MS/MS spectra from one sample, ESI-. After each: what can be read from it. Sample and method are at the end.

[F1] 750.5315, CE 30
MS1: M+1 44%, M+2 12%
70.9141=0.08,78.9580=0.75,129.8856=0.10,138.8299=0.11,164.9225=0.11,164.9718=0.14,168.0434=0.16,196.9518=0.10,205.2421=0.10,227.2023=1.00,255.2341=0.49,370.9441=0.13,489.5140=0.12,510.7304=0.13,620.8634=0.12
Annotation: Ion formula C39H77NO10P-; adduct and structure open. A better scan would help confirm this. Retention time: 9.1 min.

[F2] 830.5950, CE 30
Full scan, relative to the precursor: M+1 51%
61.9869=0.04,141.8812=0.04,164.9717=0.10,281.2493=1.00 = C18H33O2-,281.3182=0.05,282.2515=0.09,564.2339=0.07
Annotation: Probably PC 36:2, C44H84NO8P, as [M+HCOO]-. A better scan would help confirm this. Estimated probability 0.76. Retention time: 9.1 min.

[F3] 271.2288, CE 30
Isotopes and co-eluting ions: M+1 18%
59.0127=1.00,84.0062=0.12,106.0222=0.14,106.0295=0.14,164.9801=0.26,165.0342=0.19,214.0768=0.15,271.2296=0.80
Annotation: Ion formula probably C16H31O3-. A better scan would help confirm this. Retention time: 9.5 min.

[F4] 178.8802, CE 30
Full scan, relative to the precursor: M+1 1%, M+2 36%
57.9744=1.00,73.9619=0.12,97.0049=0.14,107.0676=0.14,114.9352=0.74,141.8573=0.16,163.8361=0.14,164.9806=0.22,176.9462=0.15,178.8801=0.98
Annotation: Reads as inorganic or metal-containing ion. Estimated probability 0.65. Retention time: 9.5 min.

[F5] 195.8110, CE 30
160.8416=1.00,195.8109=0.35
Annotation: Reads as inorganic or metal-containing ion. A better scan would help confirm this. Estimated probability 0.78. Retention time: 9.5 min.

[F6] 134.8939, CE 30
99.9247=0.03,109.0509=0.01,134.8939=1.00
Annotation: Reads as inorganic or metal-containing ion. A better scan would help confirm this. Estimated probability 0.78. Retention time: 9.6 min.

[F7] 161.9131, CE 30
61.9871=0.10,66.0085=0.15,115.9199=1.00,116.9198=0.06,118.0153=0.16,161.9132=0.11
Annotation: Reads as inorganic or metal-containing ion. Estimated probability 0.80. Retention time: 9.8 min.

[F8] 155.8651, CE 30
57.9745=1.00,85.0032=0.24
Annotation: Reads as inorganic or metal-containing ion. Estimated probability 0.65. The spectrum may be mixed. Retention time: 9.9 min.

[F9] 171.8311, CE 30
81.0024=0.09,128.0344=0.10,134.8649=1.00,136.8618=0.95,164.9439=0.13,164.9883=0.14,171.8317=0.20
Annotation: Reads as inorganic or metal-containing ion. Estimated probability 0.65. The spectrum may be mixed. Retention time: 10.0 min.

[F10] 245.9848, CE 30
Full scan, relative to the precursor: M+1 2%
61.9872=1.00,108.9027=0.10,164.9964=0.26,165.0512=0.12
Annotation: Reads as inorganic or metal-containing ion. Estimated probability 0.65. Retention time: 10.0 min.

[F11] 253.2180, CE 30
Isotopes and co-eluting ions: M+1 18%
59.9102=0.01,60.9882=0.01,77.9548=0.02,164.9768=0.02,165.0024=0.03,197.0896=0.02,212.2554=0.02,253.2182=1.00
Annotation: Ion formula C16H29O2-; adduct and structure open. A better scan would help confirm this. Retention time: 10.2 min.

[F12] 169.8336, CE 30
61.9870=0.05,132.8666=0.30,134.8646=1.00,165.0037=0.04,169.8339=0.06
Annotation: Reads as inorganic or metal-containing ion. Estimated probability 0.80. Retention time: 10.2 min.

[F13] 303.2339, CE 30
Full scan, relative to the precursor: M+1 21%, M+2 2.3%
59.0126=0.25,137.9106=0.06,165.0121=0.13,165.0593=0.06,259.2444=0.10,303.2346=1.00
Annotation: Ion formula C20H31O2-; adduct and structure open. A better scan would help confirm this. Retention time: 10.4 min.

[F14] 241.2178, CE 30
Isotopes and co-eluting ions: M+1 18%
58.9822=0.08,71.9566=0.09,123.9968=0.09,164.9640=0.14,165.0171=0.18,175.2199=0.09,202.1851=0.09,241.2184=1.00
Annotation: Ion formula probably C15H29O2-. A better scan would help confirm this. Retention time: 10.5 min.

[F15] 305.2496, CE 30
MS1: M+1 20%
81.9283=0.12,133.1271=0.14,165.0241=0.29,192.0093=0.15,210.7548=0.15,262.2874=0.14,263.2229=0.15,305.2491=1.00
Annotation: Ion formula probably C20H33O2-. A better scan would help confirm this. Much of the strong signal is not assigned to this ion. Retention time: 10.7 min.

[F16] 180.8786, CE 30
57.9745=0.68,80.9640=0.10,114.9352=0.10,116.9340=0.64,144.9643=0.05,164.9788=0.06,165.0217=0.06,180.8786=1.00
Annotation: Reads as inorganic or metal-containing ion. Estimated probability 0.80. Retention time: 10.9 min.

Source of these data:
Organism: Homo sapiens
Acquired on: Thermo Q Exactive Orbitrap
Preparation in this study: Cells detached with trypsin, extracted in 80% methanol, sonicated 30 min at 4 C, kept at -20 C for 1 h; supernatant analysed by reversed-phase UHPLC (HSS T3) ESI-MS/MS on Q Exactive, positive and negative mode.
Strain: T24 bladder cancer cell line
Method: negative mode, reversed phase
Time: 24 h
Material: cultured cells
This injection: chromatography: Reversed phase; Acquity UPLC HSS T3 (150 x 2.1mm,1.8um)
Title: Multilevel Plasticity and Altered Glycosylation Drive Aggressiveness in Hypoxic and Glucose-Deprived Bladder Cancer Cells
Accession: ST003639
